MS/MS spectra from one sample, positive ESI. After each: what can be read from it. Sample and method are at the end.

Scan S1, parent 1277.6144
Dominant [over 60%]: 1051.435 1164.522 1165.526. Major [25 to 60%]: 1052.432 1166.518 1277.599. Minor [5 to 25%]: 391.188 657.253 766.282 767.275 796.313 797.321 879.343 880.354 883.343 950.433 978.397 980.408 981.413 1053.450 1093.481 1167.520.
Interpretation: [M+Na]+ of C62H86N12O16; probably Actinomycin D-CD, CCC(C)C1NC(=O)C(NC(=O)c2cccc3oc4c(C)c(=O)c(N)c(C(=O)NC5C(=O)NC(C(C)C)C(=O)N6CCCC6C(=O)N(C)CC(=O)N(C)C(C(C)C)C(=O)OC5C)c-4nc23)C(C)OC(=O)C(C(C)C)N(C)C(=O)CN(C)C(=O)C2CCCN2C1=O or a near isomer. Likely class: Peptidomimetics. Retention time: 136 s.
Chance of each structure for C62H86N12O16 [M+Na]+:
  Actinomycin D, Cc1c2oc3c(C)ccc(C(=O)NC4C(=O)NC(C(C)C)C(=O)N5CCCC5C(=O)N(C)CC(=O)N(C)C(C(C)C)C(=O)OC4C)c3nc-2c(C(=O)NC2C(=O)NC(C(C)C)C(=O)N3CCCC3C(=O)N(C)CC(=O)N(C)C(C(C)C)C(=O)OC2C)c(N)c1=O: 0.16
  Cc1c2oc3c(C)ccc(C(=O)OC(C)C4NC(=O)C(C(C)C)N(C)C(=O)CN(C)C(=O)C5CCCN5C(=O)C(C(C)C)NC4=O)c3nc-2c(C(=O)OC(C)C2NC(=O)C(C(C)C)N(C)C(=O)CN(C)C(=O)C3CCCN3C(=O)C(C(C)C)NC2=O)c(N)c1=O: 0.09
  Cc1c2oc3c(C)ccc(C(=O)NC4C(=O)NC(C(C)C)C(=O)N5CCCC5C(=O)N(C)CC(=O)N(C)C(C(C)C)C(=O)OC4C)c3nc-2c(C(=O)NC2C(=O)CC2OC(=O)C(C(C)C)N(C)C(=O)CN(C)C(=O)C2CCCN2C(=O)C(N)C(C)C)c(N)c1=O: 0.06
  Actinomycin D-CD, CCC(C)C1NC(=O)C(NC(=O)c2cccc3oc4c(C)c(=O)c(N)c(C(=O)NC5C(=O)NC(C(C)C)C(=O)N6CCCC6C(=O)N(C)CC(=O)N(C)C(C(C)C)C(=O)OC5C)c-4nc23)C(C)OC(=O)C(C(C)C)N(C)C(=O)CN(C)C(=O)C2CCCN2C1=O: 0.05
  something else: 0.64

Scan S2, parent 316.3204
Dominant [over 60%]: 57.069 [C4H9+]. Major [25 to 60%]: 70.064 [C4H8N+]. Minor [5 to 25%]: 55.041 68.047. Trace [up to 5%]: 53.037 69.068.
Interpretation: Tentatively 2-[2-hydroxyethyl(pentadecyl)amino]ethanol, CCCCCCCCCCCCCCCN(CCO)CCO or a related isomer (C19H41NO2, [M+H]+). Likely class: Organonitrogen compounds. Retention time: 137 s.
Chance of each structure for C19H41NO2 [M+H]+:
  2-[2-hydroxyethyl(pentadecyl)amino]ethanol, CCCCCCCCCCCCCCCN(CCO)CCO: 0.55
  something else: 0.45

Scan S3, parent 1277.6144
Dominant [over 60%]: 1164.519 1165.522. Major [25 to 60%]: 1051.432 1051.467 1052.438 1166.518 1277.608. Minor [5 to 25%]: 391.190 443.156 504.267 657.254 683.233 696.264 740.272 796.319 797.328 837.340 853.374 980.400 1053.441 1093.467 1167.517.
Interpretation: Tentatively Actinomycin D-CD, CCC(C)C1NC(=O)C(NC(=O)c2cccc3oc4c(C)c(=O)c(N)c(C(=O)NC5C(=O)NC(C(C)C)C(=O)N6CCCC6C(=O)N(C)CC(=O)N(C)C(C(C)C)C(=O)OC5C)c-4nc23)C(C)OC(=O)C(C(C)C)N(C)C(=O)CN(C)C(=O)C2CCCN2C1=O or a related isomer (C62H86N12O16, [M+Na]+). A better scan would help confirm this. Retention time: 137 s.
Chance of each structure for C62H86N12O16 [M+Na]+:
  Actinomycin D, Cc1c2oc3c(C)ccc(C(=O)NC4C(=O)NC(C(C)C)C(=O)N5CCCC5C(=O)N(C)CC(=O)N(C)C(C(C)C)C(=O)OC4C)c3nc-2c(C(=O)NC2C(=O)NC(C(C)C)C(=O)N3CCCC3C(=O)N(C)CC(=O)N(C)C(C(C)C)C(=O)OC2C)c(N)c1=O: 0.15
  Cc1c2oc3c(C)ccc(C(=O)OC(C)C4NC(=O)C(C(C)C)N(C)C(=O)CN(C)C(=O)C5CCCN5C(=O)C(C(C)C)NC4=O)c3nc-2c(C(=O)OC(C)C2NC(=O)C(C(C)C)N(C)C(=O)CN(C)C(=O)C3CCCN3C(=O)C(C(C)C)NC2=O)c(N)c1=O: 0.08
  Cc1c2oc3c(C)ccc(C(=O)NC4C(=O)NC(C(C)C)C(=O)N5CCCC5C(=O)N(C)CC(=O)N(C)C(C(C)C)C(=O)OC4C)c3nc-2c(C(=O)NC2C(=O)CC2OC(=O)C(C(C)C)N(C)C(=O)CN(C)C(=O)C2CCCN2C(=O)C(N)C(C)C)c(N)c1=O: 0.05
  Actinomycin D-CD, CCC(C)C1NC(=O)C(NC(=O)c2cccc3oc4c(C)c(=O)c(N)c(C(=O)NC5C(=O)NC(C(C)C)C(=O)N6CCCC6C(=O)N(C)CC(=O)N(C)C(C(C)C)C(=O)OC5C)c-4nc23)C(C)OC(=O)C(C(C)C)N(C)C(=O)CN(C)C(=O)C2CCCN2C1=O: 0.04
  something else: 0.68

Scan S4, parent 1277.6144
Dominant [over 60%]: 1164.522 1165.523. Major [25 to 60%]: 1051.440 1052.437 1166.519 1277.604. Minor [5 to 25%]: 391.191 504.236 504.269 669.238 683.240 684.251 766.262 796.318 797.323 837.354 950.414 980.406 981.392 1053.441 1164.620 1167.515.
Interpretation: [M+Na]+ of C62H86N12O16; probably Actinomycin D-CD, CCC(C)C1NC(=O)C(NC(=O)c2cccc3oc4c(C)c(=O)c(N)c(C(=O)NC5C(=O)NC(C(C)C)C(=O)N6CCCC6C(=O)N(C)CC(=O)N(C)C(C(C)C)C(=O)OC5C)c-4nc23)C(C)OC(=O)C(C(C)C)N(C)C(=O)CN(C)C(=O)C2CCCN2C1=O or a near isomer. Likely class: Peptidomimetics. Retention time: 137 s.
Chance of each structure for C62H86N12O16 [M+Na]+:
  Actinomycin D, Cc1c2oc3c(C)ccc(C(=O)NC4C(=O)NC(C(C)C)C(=O)N5CCCC5C(=O)N(C)CC(=O)N(C)C(C(C)C)C(=O)OC4C)c3nc-2c(C(=O)NC2C(=O)NC(C(C)C)C(=O)N3CCCC3C(=O)N(C)CC(=O)N(C)C(C(C)C)C(=O)OC2C)c(N)c1=O: 0.16
  Cc1c2oc3c(C)ccc(C(=O)OC(C)C4NC(=O)C(C(C)C)N(C)C(=O)CN(C)C(=O)C5CCCN5C(=O)C(C(C)C)NC4=O)c3nc-2c(C(=O)OC(C)C2NC(=O)C(C(C)C)N(C)C(=O)CN(C)C(=O)C3CCCN3C(=O)C(C(C)C)NC2=O)c(N)c1=O: 0.09
  Cc1c2oc3c(C)ccc(C(=O)NC4C(=O)NC(C(C)C)C(=O)N5CCCC5C(=O)N(C)CC(=O)N(C)C(C(C)C)C(=O)OC4C)c3nc-2c(C(=O)NC2C(=O)CC2OC(=O)C(C(C)C)N(C)C(=O)CN(C)C(=O)C2CCCN2C(=O)C(N)C(C)C)c(N)c1=O: 0.06
  Actinomycin D-CD, CCC(C)C1NC(=O)C(NC(=O)c2cccc3oc4c(C)c(=O)c(N)c(C(=O)NC5C(=O)NC(C(C)C)C(=O)N6CCCC6C(=O)N(C)CC(=O)N(C)C(C(C)C)C(=O)OC5C)c-4nc23)C(C)OC(=O)C(C(C)C)N(C)C(=O)CN(C)C(=O)C2CCCN2C1=O: 0.05
  something else: 0.64

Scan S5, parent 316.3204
Dominant [over 60%]: 57.070 [C4H9+]. Major [25 to 60%]: 70.065 [C4H8N+]. Minor [5 to 25%]: 55.056 58.068 68.050 [C4H6N+] 71.067. Trace [up to 5%]: 70.910 74.057.
Interpretation: Tentatively 2-[2-hydroxyethyl(pentadecyl)amino]ethanol, CCCCCCCCCCCCCCCN(CCO)CCO or a related isomer (C19H41NO2, [M+H]+). Likely class: Organonitrogen compounds. Retention time: 137 s.
Chance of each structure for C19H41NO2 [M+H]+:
  2-[2-hydroxyethyl(pentadecyl)amino]ethanol, CCCCCCCCCCCCCCCN(CCO)CCO: 0.55
  something else: 0.45

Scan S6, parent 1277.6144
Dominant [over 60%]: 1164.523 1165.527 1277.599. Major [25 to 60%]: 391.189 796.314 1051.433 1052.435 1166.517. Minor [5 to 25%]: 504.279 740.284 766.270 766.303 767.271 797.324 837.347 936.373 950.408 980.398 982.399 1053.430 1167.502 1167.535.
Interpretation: Tentatively Actinomycin D-CD, CCC(C)C1NC(=O)C(NC(=O)c2cccc3oc4c(C)c(=O)c(N)c(C(=O)NC5C(=O)NC(C(C)C)C(=O)N6CCCC6C(=O)N(C)CC(=O)N(C)C(C(C)C)C(=O)OC5C)c-4nc23)C(C)OC(=O)C(C(C)C)N(C)C(=O)CN(C)C(=O)C2CCCN2C1=O or a related isomer (C62H86N12O16, [M+Na]+). A better scan would help confirm this. Retention time: 137 s.
Chance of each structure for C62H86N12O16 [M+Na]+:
  Actinomycin D, Cc1c2oc3c(C)ccc(C(=O)NC4C(=O)NC(C(C)C)C(=O)N5CCCC5C(=O)N(C)CC(=O)N(C)C(C(C)C)C(=O)OC4C)c3nc-2c(C(=O)NC2C(=O)NC(C(C)C)C(=O)N3CCCC3C(=O)N(C)CC(=O)N(C)C(C(C)C)C(=O)OC2C)c(N)c1=O: 0.15
  Cc1c2oc3c(C)ccc(C(=O)OC(C)C4NC(=O)C(C(C)C)N(C)C(=O)CN(C)C(=O)C5CCCN5C(=O)C(C(C)C)NC4=O)c3nc-2c(C(=O)OC(C)C2NC(=O)C(C(C)C)N(C)C(=O)CN(C)C(=O)C3CCCN3C(=O)C(C(C)C)NC2=O)c(N)c1=O: 0.08
  Cc1c2oc3c(C)ccc(C(=O)NC4C(=O)NC(C(C)C)C(=O)N5CCCC5C(=O)N(C)CC(=O)N(C)C(C(C)C)C(=O)OC4C)c3nc-2c(C(=O)NC2C(=O)CC2OC(=O)C(C(C)C)N(C)C(=O)CN(C)C(=O)C2CCCN2C(=O)C(N)C(C)C)c(N)c1=O: 0.05
  Actinomycin D-CD, CCC(C)C1NC(=O)C(NC(=O)c2cccc3oc4c(C)c(=O)c(N)c(C(=O)NC5C(=O)NC(C(C)C)C(=O)N6CCCC6C(=O)N(C)CC(=O)N(C)C(C(C)C)C(=O)OC5C)c-4nc23)C(C)OC(=O)C(C(C)C)N(C)C(=O)CN(C)C(=O)C2CCCN2C1=O: 0.04
  something else: 0.68

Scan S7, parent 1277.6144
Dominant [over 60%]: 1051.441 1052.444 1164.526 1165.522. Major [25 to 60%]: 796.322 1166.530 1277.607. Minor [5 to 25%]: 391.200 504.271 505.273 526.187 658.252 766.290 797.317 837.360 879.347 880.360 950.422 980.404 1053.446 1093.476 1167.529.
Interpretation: [M+Na]+ of C62H86N12O16; probably Actinomycin D-CD, CCC(C)C1NC(=O)C(NC(=O)c2cccc3oc4c(C)c(=O)c(N)c(C(=O)NC5C(=O)NC(C(C)C)C(=O)N6CCCC6C(=O)N(C)CC(=O)N(C)C(C(C)C)C(=O)OC5C)c-4nc23)C(C)OC(=O)C(C(C)C)N(C)C(=O)CN(C)C(=O)C2CCCN2C1=O or a near isomer. Likely class: Peptidomimetics. Retention time: 138 s.
Chance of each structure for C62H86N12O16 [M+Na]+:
  Actinomycin D, Cc1c2oc3c(C)ccc(C(=O)NC4C(=O)NC(C(C)C)C(=O)N5CCCC5C(=O)N(C)CC(=O)N(C)C(C(C)C)C(=O)OC4C)c3nc-2c(C(=O)NC2C(=O)NC(C(C)C)C(=O)N3CCCC3C(=O)N(C)CC(=O)N(C)C(C(C)C)C(=O)OC2C)c(N)c1=O: 0.16
  Cc1c2oc3c(C)ccc(C(=O)OC(C)C4NC(=O)C(C(C)C)N(C)C(=O)CN(C)C(=O)C5CCCN5C(=O)C(C(C)C)NC4=O)c3nc-2c(C(=O)OC(C)C2NC(=O)C(C(C)C)N(C)C(=O)CN(C)C(=O)C3CCCN3C(=O)C(C(C)C)NC2=O)c(N)c1=O: 0.09
  Cc1c2oc3c(C)ccc(C(=O)NC4C(=O)NC(C(C)C)C(=O)N5CCCC5C(=O)N(C)CC(=O)N(C)C(C(C)C)C(=O)OC4C)c3nc-2c(C(=O)NC2C(=O)CC2OC(=O)C(C(C)C)N(C)C(=O)CN(C)C(=O)C2CCCN2C(=O)C(N)C(C)C)c(N)c1=O: 0.06
  Actinomycin D-CD, CCC(C)C1NC(=O)C(NC(=O)c2cccc3oc4c(C)c(=O)c(N)c(C(=O)NC5C(=O)NC(C(C)C)C(=O)N6CCCC6C(=O)N(C)CC(=O)N(C)C(C(C)C)C(=O)OC5C)c-4nc23)C(C)OC(=O)C(C(C)C)N(C)C(=O)CN(C)C(=O)C2CCCN2C1=O: 0.05
  something else: 0.64

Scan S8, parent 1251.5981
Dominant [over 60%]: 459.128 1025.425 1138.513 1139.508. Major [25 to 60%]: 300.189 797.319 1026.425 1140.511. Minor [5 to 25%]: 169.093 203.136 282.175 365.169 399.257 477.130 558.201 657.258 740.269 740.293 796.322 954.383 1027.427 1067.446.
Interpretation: Ion C60H84N12NaO16+, likely [M+Na]+ of C60H84N12O16; structure open. A better scan would help confirm this. Retention time: 138 s.
Chance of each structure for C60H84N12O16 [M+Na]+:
  Actinomycin D4, CC1=C2Oc3c(C)ccc(C(=O)NC4C(=O)NC(C)C(=O)N5CCCC5C(=O)N(C)CC(=O)N(C)C(C(C)C)C(=O)OC4C)c3NC2C(C(=O)NC2C(=O)NC(C(C)C)C(=O)N3CCCC3C(=O)N(C)CC(=O)N(C)C(C(C)C)C(=O)OC2C)=C(N)C1=O: 0.05
  Cc1c2oc3c(C)ccc(C(=O)NC4C(=O)NC(C(C)C)C(=O)N(C)CC(=O)N(C)CC(=O)N(C)C(C(C)C)C(=O)OC4C)c3nc-2c(C(=O)NC2C(=O)NC(C(C)C)C(=O)N3CCCC3C(=O)N(C)CC(=O)N(C)C(C(C)C)C(=O)OC2C)c(N)c1=O: 0.04
  Cc1c2oc3c(C)ccc(C(=O)NC4C(=O)NC(C(C)C)C(=O)N5CCCC5C(=O)N(C)CC(=O)N(C)C(C(C)C)C(=O)OC4C)c3nc-2c(C(=O)NC2CC(C)OC(=O)C(C(C)C)N(C)C(=O)N(C)C(=O)CN(C)C(=O)C(C(C)C)NC2=O)c(N)c1=O: 0.03
  Actinomycin F9, Cc1c2oc3c(C)ccc(C(=O)NC4C(O)=NC(C(C)C)C(=O)N5CCCC5C(=O)N(C)CC(=O)N(C)C(C(C)C)C(=O)OC4C)c3nc-2c(C(=O)NC2C(O)=NC(C(C)C)C(=O)N(C)CC(=O)N(C)CC(=O)N(C)C(C(C)C)C(=O)OC2C)c(N)c1=O: 0.03
  something else: 0.85

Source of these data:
Species: Antarctic bacteria
Instrument: Agilent QTOF
Study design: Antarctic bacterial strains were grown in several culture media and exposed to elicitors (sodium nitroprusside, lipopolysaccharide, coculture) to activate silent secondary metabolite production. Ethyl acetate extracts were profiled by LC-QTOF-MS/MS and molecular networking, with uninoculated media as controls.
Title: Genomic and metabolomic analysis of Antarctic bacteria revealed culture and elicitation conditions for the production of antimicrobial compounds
